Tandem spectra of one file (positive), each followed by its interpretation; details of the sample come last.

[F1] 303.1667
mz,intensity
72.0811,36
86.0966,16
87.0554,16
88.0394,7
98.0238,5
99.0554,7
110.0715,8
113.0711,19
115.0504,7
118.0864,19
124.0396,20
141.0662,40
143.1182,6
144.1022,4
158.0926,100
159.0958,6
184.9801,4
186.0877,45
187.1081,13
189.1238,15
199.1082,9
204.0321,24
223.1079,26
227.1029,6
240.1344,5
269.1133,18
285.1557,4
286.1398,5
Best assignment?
[M+H]+ of C12H22N4O5; a weak lead is Asn-Ala-Val, CC(NC(=O)C(N)CC(N)=O)C(=O)NC(C(=O)O)C(C)C or something close to it. tR 23 s.
Annotated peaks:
72.0811 = C4H10N+
86.0966 = C5H12N+
87.0554 = C3H7N2O+
88.0394 = C3H6NO2+
98.0238 = C4H4NO2+
99.0554 = C4H7N2O+
110.0715 = C5H8N3+
113.0711 = C5H9N2O+
115.0504 = C4H7N2O2+
118.0864 = C5H12NO2+
124.0396 = C6H6NO2+
141.0662 = C6H9N2O2+
143.1182 = C7H15N2O+
158.0926 = C6H12N3O2+
186.0877 = C7H12N3O3+
187.1081 = C8H15N2O3+
189.1238 = C8H17N2O3+
199.1082 = C9H15N2O3+
223.1079 = C11H15N2O3+
227.1029 = C10H15N2O4+
240.1344 = C11H18N3O3+
285.1557 = C12H21N4O4+
286.1398 = C12H20N3O5+
Ranked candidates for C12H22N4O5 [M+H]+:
Asn-Ala-Val, CC(NC(=O)C(N)CC(N)=O)C(=O)NC(C(=O)O)C(C)C, p=62%
not listed, p=38%

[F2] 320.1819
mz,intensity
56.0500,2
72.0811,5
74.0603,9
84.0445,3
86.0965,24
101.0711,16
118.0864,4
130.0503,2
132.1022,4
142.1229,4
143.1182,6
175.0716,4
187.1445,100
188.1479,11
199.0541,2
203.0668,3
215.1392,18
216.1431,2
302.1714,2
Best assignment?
Likely formula C13H25N3O6 ([M+H]+, ion C13H26N3O6+). Class: Polypeptides. tR 24 s.
Annotated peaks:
72.0811 = C4H10N+
74.0603 = C3H8NO+
86.0965 = C5H12N+
101.0711 = C4H9N2O+
142.1229 = C8H16NO+
143.1182 = C7H15N2O+
187.1445 = C9H19N2O2+
215.1392 = C10H19N2O3+
Ranked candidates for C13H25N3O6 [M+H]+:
Thr-Leu-Ser, CC(C)CC(NC(=O)C(N)C(C)O)C(=O)NC(CO)C(=O)O, p=6%
Thr-Ile-Ser, CCC(C)C(NC(=O)C(N)C(C)O)C(=O)NC(CO)C(=O)O, p=4%
not listed, p=90%

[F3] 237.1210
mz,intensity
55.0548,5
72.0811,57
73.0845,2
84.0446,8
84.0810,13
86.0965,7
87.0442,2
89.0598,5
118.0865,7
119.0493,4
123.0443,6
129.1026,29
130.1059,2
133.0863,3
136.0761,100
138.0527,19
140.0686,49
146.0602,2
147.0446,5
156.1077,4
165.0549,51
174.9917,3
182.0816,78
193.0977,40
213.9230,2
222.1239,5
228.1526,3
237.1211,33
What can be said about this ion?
[M+Na]+ of C10H18N2O3; a weak lead is Valylproline, CC(C)C(N)C(=O)N1CCCC1C(=O)O or something close to it. Class: Carboxylic acids and derivatives. This ion alone may not settle the call. tR 27 s.
Annotated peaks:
55.0548 = C4H7+
72.0811 = C4H10N+
84.0446 = C4H6NO+
84.0810 = C5H10N+
86.0965 = C5H12N+
89.0598 = C4H9O2+
118.0865 = C5H12NO2+
119.0493 = C8H7O+
123.0443 = C7H7O2+
129.1026 = C6H13N2O+
136.0761 = C8H10NO+
138.0527 = C5H9NNaO2+
140.0686 = C5H11NNaO2+
182.0816 = C9H12NO3+
237.1211 = C10H18N2NaO3+ precursor

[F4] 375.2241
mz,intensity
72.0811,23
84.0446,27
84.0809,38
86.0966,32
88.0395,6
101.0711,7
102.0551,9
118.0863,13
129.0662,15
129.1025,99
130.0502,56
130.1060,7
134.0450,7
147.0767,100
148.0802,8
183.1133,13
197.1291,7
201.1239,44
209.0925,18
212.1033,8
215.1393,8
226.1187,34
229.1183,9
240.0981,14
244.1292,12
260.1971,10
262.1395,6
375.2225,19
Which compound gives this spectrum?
[M+H]+ of C16H30N4O6; a weak lead is Asp-Lys-Ile, CCC(C)C(NC(=O)C(CCCCN)NC(=O)C(N)CC(=O)O)C(=O)O or something close to it. tR 27 s.
Annotated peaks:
72.0811 = C4H10N+
84.0446 = C4H6NO+
84.0809 = C5H10N+
86.0966 = C5H12N+
88.0395 = C3H6NO2+
101.0711 = C4H9N2O+
102.0551 = C4H8NO2+
118.0863 = C5H12NO2+
129.0662 = C5H9N2O2+
129.1025 = C6H13N2O+
130.0502 = C5H8NO3+
134.0450 = C4H8NO4+
147.0767 = C5H11N2O3+
183.1133 = C9H15N2O2+
197.1291 = C10H17N2O2+
201.1239 = C9H17N2O3+
212.1033 = C9H14N3O3+
215.1393 = C10H19N2O3+
226.1187 = C10H16N3O3+
229.1183 = C10H17N2O4+
244.1292 = C10H18N3O4+
260.1971 = C12H26N3O3+
262.1395 = C10H20N3O5+
375.2225 = C16H31N4O6+ precursor

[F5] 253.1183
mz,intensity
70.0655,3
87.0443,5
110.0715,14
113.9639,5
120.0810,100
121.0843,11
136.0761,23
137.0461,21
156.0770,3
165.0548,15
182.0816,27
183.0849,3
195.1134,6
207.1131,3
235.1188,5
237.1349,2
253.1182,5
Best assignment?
[M+H]+ of C12H16N2O4; a weak lead is H-Phe-Ser-OH, NC(Cc1ccccc1)C(=O)NC(CO)C(=O)O or something close to it. tR 28 s.
Annotated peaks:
87.0443 = C4H7O2+
120.0810 = C8H10N+
136.0761 = C8H10NO+
165.0548 = C9H9O3+
182.0816 = C9H12NO3+
195.1134 = C10H15N2O2+
253.1182 = C12H17N2O4+ precursor
Ranked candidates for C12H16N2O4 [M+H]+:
H-Phe-Ser-OH, NC(Cc1ccccc1)C(=O)NC(CO)C(=O)O, p=40%
CC(N)C(=O)NC(Cc1ccc(O)cc1)C(=O)O, p=7%
not listed, p=53%

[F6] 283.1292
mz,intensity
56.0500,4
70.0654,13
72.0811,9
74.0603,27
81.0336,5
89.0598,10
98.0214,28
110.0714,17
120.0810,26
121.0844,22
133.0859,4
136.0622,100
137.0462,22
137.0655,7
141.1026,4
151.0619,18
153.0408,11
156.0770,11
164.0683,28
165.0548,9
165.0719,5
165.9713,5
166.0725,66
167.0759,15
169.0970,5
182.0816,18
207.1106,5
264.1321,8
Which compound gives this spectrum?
Ion formula C13H19N2O5+; adduct and structure open. A better scan would help confirm this. tR 30 s.

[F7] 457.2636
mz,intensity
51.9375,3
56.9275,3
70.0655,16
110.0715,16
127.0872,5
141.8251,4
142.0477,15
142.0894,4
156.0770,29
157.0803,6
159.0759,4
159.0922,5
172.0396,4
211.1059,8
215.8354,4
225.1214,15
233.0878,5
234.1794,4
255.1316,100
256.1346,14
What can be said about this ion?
Fragments with one fitting formula: 156.0770 C6H10N3O2+, 127.0872 C6H11N2O+, 110.0715 C5H8N3+, 70.0655 C4H8N+. No formula scored well. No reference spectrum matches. tR 39 s.

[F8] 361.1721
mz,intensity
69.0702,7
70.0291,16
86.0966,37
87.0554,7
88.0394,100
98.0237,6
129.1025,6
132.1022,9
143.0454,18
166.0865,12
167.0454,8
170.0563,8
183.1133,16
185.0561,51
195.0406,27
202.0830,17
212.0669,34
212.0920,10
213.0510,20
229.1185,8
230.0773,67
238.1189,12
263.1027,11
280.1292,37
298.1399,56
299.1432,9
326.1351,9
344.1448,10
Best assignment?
[M+H]+ of C14H24N4O7; a weak lead is Asp-Asn-Ile, CCC(C)C(NC(=O)C(CC(N)=O)NC(=O)C(N)CC(=O)O)C(=O)O or something close to it. tR 42 s.
Annotated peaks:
69.0702 = C5H9+
70.0291 = C3H4NO+
86.0966 = C5H12N+
87.0554 = C3H7N2O+
88.0394 = C3H6NO2+
98.0237 = C4H4NO2+
129.1025 = C6H13N2O+
132.1022 = C6H14NO2+
143.0454 = C5H7N2O3+
166.0865 = C9H12NO2+
167.0454 = C7H7N2O3+
170.0563 = C6H8N3O3+
183.1133 = C9H15N2O2+
185.0561 = C7H9N2O4+
195.0406 = C8H7N2O4+
202.0830 = C7H12N3O4+
212.0669 = C8H10N3O4+
212.0920 = C10H14NO4+
213.0510 = C8H9N2O5+
229.1185 = C10H17N2O4+
230.0773 = C8H12N3O5+
238.1189 = C11H16N3O3+
263.1027 = C13H15N2O4+
280.1292 = C13H18N3O4+
298.1399 = C13H20N3O5+
326.1351 = C14H20N3O6+
344.1448 = C14H22N3O7+
Ranked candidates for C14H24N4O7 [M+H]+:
Asp-Asn-Ile, CCC(C)C(NC(=O)C(CC(N)=O)NC(=O)C(N)CC(=O)O)C(=O)O, p=41%
Asn-Asp-Ile, CCC(C)C(NC(=O)C(CC(=O)O)NC(=O)C(N)CC(N)=O)C(=O)O, p=3%
Asp-Asn-Leu, CC(C)CC(NC(=O)C(CC(N)=O)NC(=O)C(N)CC(=O)O)C(=O)O, p=3%
not listed, p=53%

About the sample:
Species: Homo sapiens
Acquired on: Q Exactive
Preparation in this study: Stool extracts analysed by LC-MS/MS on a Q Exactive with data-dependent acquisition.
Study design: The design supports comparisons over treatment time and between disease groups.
Sample metadata: time: week 1; clinical group: Crohn's disease; material: feces
Title: Untargeted Metabolomics Samples UCSD
